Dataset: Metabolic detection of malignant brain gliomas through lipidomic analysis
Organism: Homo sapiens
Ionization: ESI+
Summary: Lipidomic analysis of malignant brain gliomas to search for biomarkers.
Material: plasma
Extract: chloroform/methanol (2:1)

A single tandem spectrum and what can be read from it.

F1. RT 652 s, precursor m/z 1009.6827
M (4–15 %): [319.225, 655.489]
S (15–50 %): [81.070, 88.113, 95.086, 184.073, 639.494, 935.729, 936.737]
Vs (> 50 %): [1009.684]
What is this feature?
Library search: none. No confident formula. Fragments with one fitting formula: 95.086 C7H11+, 88.113 C5H14N+, 81.070 C6H9+.
